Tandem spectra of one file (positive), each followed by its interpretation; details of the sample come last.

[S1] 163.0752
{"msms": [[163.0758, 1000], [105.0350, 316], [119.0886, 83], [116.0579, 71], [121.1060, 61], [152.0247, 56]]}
Ion C10H11O2+, likely [M+H]+ of C10H10O2; structure open. Retention time: 3.3 min.
Peak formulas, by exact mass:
  163.0758: C10H11O2+ precursor
  105.0350: C7H5O+ loss of C3H6O
Candidates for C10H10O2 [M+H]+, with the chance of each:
  Benzoylacetone, CC(=O)CC(=O)c1ccccc1: 30%
  Allyl benzoate, C=CCOC(=O)c1ccccc1: 8%
  [6-(2-methoxyethenyl)cyclohexa-2,4-dien-1-ylidene]methanone, COC=CC1C=CC=CC1=C=O: 4%
  something else: 58%

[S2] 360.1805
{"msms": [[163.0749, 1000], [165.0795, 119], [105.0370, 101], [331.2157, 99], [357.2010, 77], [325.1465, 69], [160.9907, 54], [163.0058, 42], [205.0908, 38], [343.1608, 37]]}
Ion formula probably C20H26NO5+. This scan alone may not settle the call. Retention time: 3.2 min.
Peak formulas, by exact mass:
  325.1465: C20H21O4+ loss of H2O + NH3
  163.0749: C10H11O2+ loss of C10H15NO3

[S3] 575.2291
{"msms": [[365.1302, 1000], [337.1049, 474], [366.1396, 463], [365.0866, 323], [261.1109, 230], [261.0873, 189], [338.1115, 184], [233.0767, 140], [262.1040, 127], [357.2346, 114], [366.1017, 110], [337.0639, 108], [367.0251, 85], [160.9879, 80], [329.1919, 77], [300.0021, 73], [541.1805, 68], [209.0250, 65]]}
Ion formula probably C31H36NaO9+. This scan alone may not settle the call. Some main peaks are unassigned, so the spectrum may be mixed. Retention time: 2.9 min.

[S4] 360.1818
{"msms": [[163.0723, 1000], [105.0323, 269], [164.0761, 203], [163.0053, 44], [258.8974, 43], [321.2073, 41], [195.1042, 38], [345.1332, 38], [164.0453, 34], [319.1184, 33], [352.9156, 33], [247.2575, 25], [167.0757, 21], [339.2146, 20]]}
Composition C20H26NO5+; not identified further. This scan alone may not settle the call. Some main peaks are unassigned, so the spectrum may be mixed. Retention time: 3.8 min.

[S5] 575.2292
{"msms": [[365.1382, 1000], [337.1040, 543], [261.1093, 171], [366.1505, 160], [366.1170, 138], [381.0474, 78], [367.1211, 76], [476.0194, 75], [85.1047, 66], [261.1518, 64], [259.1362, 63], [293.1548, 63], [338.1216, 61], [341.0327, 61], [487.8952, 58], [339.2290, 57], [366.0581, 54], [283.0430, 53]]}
Ion formula probably C31H36NaO9+. This scan alone may not settle the call. Retention time: 3.4 min.
Peak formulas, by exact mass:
  367.1211: C21H19O6+
  341.0327: C17H9O8+
  293.1548: C20H21O2+
  261.1093: C13H18NaO4+

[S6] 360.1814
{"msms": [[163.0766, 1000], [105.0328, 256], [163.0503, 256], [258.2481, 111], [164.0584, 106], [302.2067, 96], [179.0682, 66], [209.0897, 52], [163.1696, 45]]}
[M+NH4]+ of C20H22O5; a weak lead is Di(propylene glycol) dibenzoate, CC(COCC(C)OC(=O)c1ccccc1)OC(=O)c1ccccc1 or something close to it. This scan alone may not settle the call. Retention time: 2.7 min.
Peak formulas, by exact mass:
  163.0766: C10H11O2+ loss of C10H15NO3
  105.0328: C7H5O+
Candidates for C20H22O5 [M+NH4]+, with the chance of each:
  Di(propylene glycol) dibenzoate, CC(COCC(C)OC(=O)c1ccccc1)OC(=O)c1ccccc1: 26%
  2-(2-benzoyloxypropoxy)propyl benzoate, CC(COC(=O)c1ccccc1)OCC(C)OC(=O)c1ccccc1: 9%
  2-(1-benzoyloxypropan-2-yloxy)propyl benzoate, CC(COC(=O)c1ccccc1)OC(C)COC(=O)c1ccccc1: 8%
  3-(3-benzoyloxypropoxy)propyl benzoate, O=C(OCCCOCCCOC(=O)c1ccccc1)c1ccccc1: 6%
  something else: 51%

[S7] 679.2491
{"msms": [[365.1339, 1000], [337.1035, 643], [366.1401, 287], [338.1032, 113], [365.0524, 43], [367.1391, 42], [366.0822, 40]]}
Ion formula probably C35H35N8O5S+. This scan alone may not settle the call. Retention time: 3.6 min.
Candidates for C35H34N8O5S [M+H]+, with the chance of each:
  [C-]#[N+]C(=Cc1cc2c(s1)-c1ccc(N(C)CCOC(=O)NCc3ccc(COc4nc(N)nc5nc[nH]c45)cc3)cc1C2(C)C)C(=O)OC: 18%
  COC(=O)C(C#N)=Cc1cc2c(s1)-c1ccc(N(C)CCOC(=O)NCc3ccc(COc4nc(N)nc5nc[nH]c45)cc3)cc1C2(C)C: 10%
  something else: 72%

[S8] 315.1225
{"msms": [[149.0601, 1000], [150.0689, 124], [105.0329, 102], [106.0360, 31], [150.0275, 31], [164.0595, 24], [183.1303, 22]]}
Likely Diethylene glycol dibenzoate, O=C(OCCOCCOC(=O)c1ccccc1)c1ccccc1 (C18H18O5, [M+H]+). This scan alone may not settle the call. Retention time: 3.0 min.
Peak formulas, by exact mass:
  149.0601: C9H9O2+ loss of C9H10O3
  105.0329: C7H5O+ benzoyl
Candidates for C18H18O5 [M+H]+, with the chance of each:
  Diethylene glycol dibenzoate, O=C(OCCOCCOC(=O)c1ccccc1)c1ccccc1: 85%
  something else: 15%

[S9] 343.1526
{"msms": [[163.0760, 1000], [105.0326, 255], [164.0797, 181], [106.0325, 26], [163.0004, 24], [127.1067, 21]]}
Tentatively Di(propylene glycol) dibenzoate, CC(COCC(C)OC(=O)c1ccccc1)OC(=O)c1ccccc1 (C20H22O5, [M+H]+). This scan alone may not settle the call. Retention time: 3.7 min.
Peak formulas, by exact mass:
  163.0760: C10H11O2+ loss of C10H12O3
  105.0326: C7H5O+
Candidates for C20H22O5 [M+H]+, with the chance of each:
  Di(propylene glycol) dibenzoate, CC(COCC(C)OC(=O)c1ccccc1)OC(=O)c1ccccc1: 50%
  2-(2-benzoyloxypropoxy)propyl benzoate, CC(COC(=O)c1ccccc1)OCC(C)OC(=O)c1ccccc1: 7%
  3-(3-benzoyloxypropoxy)propyl benzoate, O=C(OCCCOCCCOC(=O)c1ccccc1)c1ccccc1: 5%
  something else: 38%

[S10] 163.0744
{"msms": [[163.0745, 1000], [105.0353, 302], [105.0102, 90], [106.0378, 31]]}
Ion formula probably C10H11O2+. Retention time: 3.9 min.
Peak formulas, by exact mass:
  163.0745: C10H11O2+ precursor
  105.0353: C7H5O+ loss of C3H6O
Candidates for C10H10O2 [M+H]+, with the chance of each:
  Allyl benzoate, C=CCOC(=O)c1ccccc1: 33%
  something else: 67%

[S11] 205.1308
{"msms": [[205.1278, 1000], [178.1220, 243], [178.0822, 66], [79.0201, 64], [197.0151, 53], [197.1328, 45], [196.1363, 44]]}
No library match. Tentative formulas, best first: C12H17N2O+ (30% of fragment height). Precursor loses HCN to 178.1220. Retention time: 3.3 min.

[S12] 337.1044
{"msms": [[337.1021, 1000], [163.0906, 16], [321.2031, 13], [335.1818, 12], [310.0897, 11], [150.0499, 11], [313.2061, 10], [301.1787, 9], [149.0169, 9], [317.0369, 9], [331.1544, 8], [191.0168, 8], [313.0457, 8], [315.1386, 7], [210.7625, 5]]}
Ion formula probably C18H18NaO5+. This ion alone may not settle the call. Retention time: 3.5 min.

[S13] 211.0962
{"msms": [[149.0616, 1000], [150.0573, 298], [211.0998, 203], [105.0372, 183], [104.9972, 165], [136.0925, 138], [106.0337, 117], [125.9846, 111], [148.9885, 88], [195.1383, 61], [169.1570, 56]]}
Tentatively 2-(2-Hydroxyethoxy)ethyl benzoate, O=C(OCCOCCO)c1ccccc1 (C11H14O4, [M+H]+). This scan alone may not settle the call. Retention time: 2.6 min.
Peak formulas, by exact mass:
  149.0616: C9H9O2+ loss of C2H6O2
Candidates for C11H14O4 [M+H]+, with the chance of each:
  2-(2-Hydroxyethoxy)ethyl benzoate, O=C(OCCOCCO)c1ccccc1: 52%
  2-(1-hydroxyethoxy)ethyl benzoate, CC(O)OCCOC(=O)c1ccccc1: 3%
  something else: 45%

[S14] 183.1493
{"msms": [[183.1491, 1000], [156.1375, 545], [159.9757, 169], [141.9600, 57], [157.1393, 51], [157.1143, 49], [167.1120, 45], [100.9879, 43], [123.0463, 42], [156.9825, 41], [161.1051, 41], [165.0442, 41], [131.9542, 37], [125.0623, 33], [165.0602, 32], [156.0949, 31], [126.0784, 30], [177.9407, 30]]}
Ion C10H19N2O+, likely [M+H]+ of C10H18N2O; structure open. This scan alone may not settle the call. Retention time: 3.3 min.
Peak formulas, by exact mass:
  183.1491: C10H19N2O+ precursor
  156.1375: C9H18NO+ loss of HCN

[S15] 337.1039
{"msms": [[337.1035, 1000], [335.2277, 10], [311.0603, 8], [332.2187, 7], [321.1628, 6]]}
Ion formula probably C18H18NaO5+. This ion alone may not settle the call. Retention time: 2.9 min.

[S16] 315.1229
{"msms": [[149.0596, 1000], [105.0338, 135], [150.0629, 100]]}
Likely Diethylene glycol dibenzoate, O=C(OCCOCCOC(=O)c1ccccc1)c1ccccc1 (C18H18O5, [M+H]+). Retention time: 3.6 min.
Peak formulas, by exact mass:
  149.0596: C9H9O2+ loss of C9H10O3
  105.0338: C7H5O+ benzoyl
Candidates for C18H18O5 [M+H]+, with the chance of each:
  Diethylene glycol dibenzoate, O=C(OCCOCCOC(=O)c1ccccc1)c1ccccc1: 84%
  something else: 16%

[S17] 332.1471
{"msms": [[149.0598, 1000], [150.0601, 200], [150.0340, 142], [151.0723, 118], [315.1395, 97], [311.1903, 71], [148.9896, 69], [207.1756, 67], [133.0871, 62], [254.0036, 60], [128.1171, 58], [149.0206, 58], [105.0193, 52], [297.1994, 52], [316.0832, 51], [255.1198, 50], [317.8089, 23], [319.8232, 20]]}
Ion formula probably C18H22NO5+. Retention time: 3.1 min.
Peak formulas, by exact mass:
  149.0598: C9H9O2+ loss of C9H13NO3
  105.0193: C3H5O4+

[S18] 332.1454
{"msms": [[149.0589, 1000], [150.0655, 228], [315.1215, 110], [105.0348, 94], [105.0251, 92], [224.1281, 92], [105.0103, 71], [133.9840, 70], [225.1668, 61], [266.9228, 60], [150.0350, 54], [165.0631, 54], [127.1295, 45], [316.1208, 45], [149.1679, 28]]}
Likely Diethylene glycol dibenzoate, O=C(OCCOCCOC(=O)c1ccccc1)c1ccccc1 (C18H18O5, [M+NH4]+). Retention time: 3.6 min.
Peak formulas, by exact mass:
  316.1208: C17H18NO5+ loss of CH4
  315.1215: C18H19O5+ loss of NH3
  224.1281: C12H18NO3+ loss of C6H4O2
  149.0589: C9H9O2+ loss of C9H13NO3
  105.0348: C7H5O+ benzoyl
Candidates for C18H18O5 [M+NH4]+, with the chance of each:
  Diethylene glycol dibenzoate, O=C(OCCOCCOC(=O)c1ccccc1)c1ccccc1: 75%
  something else: 25%

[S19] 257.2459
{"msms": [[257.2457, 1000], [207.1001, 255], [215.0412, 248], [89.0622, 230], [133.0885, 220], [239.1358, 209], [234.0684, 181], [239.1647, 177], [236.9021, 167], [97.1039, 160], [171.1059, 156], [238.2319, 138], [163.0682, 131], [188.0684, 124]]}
Ion formula probably C16H33O2+. This scan alone may not settle the call. Some main peaks are unassigned, so the spectrum may be mixed. Retention time: 3.8 min.

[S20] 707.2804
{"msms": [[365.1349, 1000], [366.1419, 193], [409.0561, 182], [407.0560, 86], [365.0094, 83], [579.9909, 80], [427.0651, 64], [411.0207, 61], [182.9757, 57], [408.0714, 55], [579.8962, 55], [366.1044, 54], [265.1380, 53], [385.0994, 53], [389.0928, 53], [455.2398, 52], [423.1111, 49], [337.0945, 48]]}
Ion formula probably C40H44NaO10+. This ion alone may not settle the call. Retention time: 3.5 min.
Peak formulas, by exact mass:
  423.1111: C23H19O8+
  337.0945: C16H17O8+

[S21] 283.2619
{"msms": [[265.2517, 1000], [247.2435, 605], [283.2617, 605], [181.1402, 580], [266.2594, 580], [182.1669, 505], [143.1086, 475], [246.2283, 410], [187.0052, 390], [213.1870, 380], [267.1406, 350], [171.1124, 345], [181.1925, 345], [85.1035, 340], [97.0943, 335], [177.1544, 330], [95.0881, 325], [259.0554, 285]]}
Composition C18H35O2+; not identified further. Some main peaks are unassigned, so the spectrum may be mixed. Retention time: 3.8 min.

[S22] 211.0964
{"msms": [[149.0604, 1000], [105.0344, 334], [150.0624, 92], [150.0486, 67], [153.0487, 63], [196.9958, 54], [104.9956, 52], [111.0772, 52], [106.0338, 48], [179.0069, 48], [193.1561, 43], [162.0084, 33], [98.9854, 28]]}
Likely 2-(2-Hydroxyethoxy)ethyl benzoate, O=C(OCCOCCO)c1ccccc1 (C11H14O4, [M+H]+). Likely class: Benzene and substituted derivatives. This scan alone may not settle the call. Retention time: 3.7 min.
Peak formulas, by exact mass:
  149.0604: C9H9O2+ loss of C2H6O2
  105.0344: C7H5O+ benzoyl
Candidates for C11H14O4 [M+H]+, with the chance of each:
  2-(2-Hydroxyethoxy)ethyl benzoate, O=C(OCCOCCO)c1ccccc1: 76%
  something else: 24%

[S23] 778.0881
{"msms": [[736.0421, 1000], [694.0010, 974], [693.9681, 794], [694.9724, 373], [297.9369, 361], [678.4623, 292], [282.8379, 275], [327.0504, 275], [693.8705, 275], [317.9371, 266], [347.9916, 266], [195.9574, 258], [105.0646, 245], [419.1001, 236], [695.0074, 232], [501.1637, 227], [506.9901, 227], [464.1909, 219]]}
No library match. No confident formula. Precursor loses C3H6 to 736.0421. By mass alone: 105.0646 C3H9N2O2+. Retention time: 3.9 min.

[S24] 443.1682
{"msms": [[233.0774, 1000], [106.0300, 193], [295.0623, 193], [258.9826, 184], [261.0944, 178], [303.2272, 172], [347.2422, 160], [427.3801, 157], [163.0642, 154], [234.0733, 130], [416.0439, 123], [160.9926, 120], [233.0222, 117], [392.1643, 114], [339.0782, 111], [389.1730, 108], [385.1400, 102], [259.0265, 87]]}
Composition C22H28NaO8+; not identified further. This scan alone may not settle the call. Some main peaks are unassigned, so the spectrum may be mixed. Retention time: 3.3 min.

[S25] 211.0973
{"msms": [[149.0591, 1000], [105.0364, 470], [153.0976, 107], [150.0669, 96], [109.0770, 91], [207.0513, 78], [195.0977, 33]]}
Likely 2-(2-Hydroxyethoxy)ethyl benzoate, O=C(OCCOCCO)c1ccccc1 (C11H14O4, [M+H]+). Likely class: Benzene and substituted derivatives. This scan alone may not settle the call. Retention time: 3.2 min.
Peak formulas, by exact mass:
  149.0591: C9H9O2+ loss of C2H6O2
Candidates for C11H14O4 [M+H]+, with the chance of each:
  2-(2-Hydroxyethoxy)ethyl benzoate, O=C(OCCOCCO)c1ccccc1: 75%
  something else: 25%

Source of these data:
Acquired on: maXis
Study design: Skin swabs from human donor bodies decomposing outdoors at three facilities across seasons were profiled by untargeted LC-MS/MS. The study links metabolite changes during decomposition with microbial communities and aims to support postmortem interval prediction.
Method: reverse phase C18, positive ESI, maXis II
Run type: blank
Title: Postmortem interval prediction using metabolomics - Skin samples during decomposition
